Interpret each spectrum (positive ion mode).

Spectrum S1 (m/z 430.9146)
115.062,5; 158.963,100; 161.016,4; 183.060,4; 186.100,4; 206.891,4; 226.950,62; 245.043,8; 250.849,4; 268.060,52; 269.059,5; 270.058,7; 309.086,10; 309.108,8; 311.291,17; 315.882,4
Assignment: Probably not a sample metabolite as such: salt cluster ion, C6O6F9Na4+. (p = 0.91). Observed at 12.2 min.

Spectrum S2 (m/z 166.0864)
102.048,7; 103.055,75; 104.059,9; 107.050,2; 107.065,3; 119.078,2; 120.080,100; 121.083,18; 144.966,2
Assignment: Likely formula C9H11NO2 ([M+H]+, ion C9H12NO2+). This scan alone may not settle the call. (p = 0.83). Observed at 0.5 min.
Structure candidates, most likely first: Phenylalanine, NC(Cc1ccccc1)C(=O)O as [M+H]+ 0.29; Cinnamic acid, O=C(O)C=Cc1ccccc1 as [M+NH4]+ 0.11; something else 0.60
Annotated peaks: 103.055 C8H7+; 120.080 C8H10N+

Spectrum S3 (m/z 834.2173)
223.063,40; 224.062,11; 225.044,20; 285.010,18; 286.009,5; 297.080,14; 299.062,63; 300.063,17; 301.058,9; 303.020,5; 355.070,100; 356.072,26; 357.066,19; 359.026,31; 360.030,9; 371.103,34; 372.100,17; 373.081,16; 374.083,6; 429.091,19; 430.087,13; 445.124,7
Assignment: Likely siloxane background ion. (p = 0.95). Observed at 10.0 min.

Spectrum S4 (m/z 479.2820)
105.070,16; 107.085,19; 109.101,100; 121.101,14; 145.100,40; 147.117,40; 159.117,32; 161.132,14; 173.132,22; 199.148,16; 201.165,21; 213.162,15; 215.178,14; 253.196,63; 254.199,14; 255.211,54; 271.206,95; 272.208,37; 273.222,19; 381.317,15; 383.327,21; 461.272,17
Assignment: Best ion formula, uncertain: C27H43O5S+. (p = 0.69). Observed at 5.1 min.
Annotated peaks: 105.070 C8H9+; 107.085 C8H11+; 109.101 C8H13+; 121.101 C9H13+; 145.100 C11H13+; 147.117 C11H15+; 159.117 C12H15+; 161.132 C12H17+; 173.132 C13H17+; 199.148 C15H19+; 253.196 C19H25+; 255.211 C19H27+; 271.206 C19H27O+; 273.222 C19H29O+; 381.317 C27H41O+; 461.272 C27H41O4S+

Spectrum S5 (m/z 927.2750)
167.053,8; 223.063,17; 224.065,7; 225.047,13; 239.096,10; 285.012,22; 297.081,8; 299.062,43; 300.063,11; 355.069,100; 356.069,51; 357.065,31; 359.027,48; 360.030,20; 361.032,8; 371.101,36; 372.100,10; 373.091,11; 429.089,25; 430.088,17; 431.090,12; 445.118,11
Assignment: Likely siloxane background ion. (p = 0.95). Observed at 9.6 min.

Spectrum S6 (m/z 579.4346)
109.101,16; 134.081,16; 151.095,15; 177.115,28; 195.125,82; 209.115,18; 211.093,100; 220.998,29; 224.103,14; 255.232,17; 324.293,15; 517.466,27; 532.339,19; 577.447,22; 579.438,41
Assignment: Low-mass fragments fit 134.081 C5H12NO3+, 109.101 C8H13+. Observed at 9.9 min.

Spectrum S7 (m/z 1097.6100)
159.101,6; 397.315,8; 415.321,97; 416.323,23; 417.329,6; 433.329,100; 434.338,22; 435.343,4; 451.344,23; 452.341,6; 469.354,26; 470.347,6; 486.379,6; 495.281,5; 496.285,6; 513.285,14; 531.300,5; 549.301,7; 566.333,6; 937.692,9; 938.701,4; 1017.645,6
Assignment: Best ion formula, uncertain: C54H97O18S2+. (p = 0.69). Observed at 4.3 min.
Annotated peaks: 159.101 C8H15O3+; 415.321 C27H43O3+; 433.329 C27H45O4+; 434.338 C27H46O4+•

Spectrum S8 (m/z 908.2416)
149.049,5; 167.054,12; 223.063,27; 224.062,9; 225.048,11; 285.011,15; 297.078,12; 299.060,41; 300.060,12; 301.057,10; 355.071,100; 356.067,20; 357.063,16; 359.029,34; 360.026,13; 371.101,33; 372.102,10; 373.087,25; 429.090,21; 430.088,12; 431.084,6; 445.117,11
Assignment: Likely siloxane background ion. (p = 0.95). Observed at 10.5 min.

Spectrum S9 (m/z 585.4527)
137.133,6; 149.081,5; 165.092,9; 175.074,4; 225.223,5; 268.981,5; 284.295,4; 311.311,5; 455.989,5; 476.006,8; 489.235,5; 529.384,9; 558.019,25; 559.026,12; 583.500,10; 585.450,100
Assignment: Low-mass fragments fit 149.081 C6H13O4+, 137.133 C10H17+. Observed at 9.5 min.

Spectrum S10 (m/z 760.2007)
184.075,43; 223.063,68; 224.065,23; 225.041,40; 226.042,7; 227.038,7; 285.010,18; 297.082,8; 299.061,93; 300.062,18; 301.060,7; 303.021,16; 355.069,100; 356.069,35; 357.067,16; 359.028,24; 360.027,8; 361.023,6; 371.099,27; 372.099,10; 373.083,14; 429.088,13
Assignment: Likely siloxane background ion. (p = 0.95). Observed at 9.5 min.

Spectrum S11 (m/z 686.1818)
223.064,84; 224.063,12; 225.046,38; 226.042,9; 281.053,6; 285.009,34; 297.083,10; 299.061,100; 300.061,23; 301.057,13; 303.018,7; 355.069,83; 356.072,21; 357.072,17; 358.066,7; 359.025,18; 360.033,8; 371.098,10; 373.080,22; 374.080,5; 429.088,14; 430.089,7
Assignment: Likely siloxane background ion. (p = 0.95). Observed at 9.1 min.

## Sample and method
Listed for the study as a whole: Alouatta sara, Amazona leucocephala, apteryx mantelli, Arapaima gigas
Instrument: maXis
This injection: method: Kinetex Polar C18, qTOF maXis, positive mode; extract: methanol, 6x diluted
Project: FB-IIN-GNPS Bile acids animal extracts 88 pos
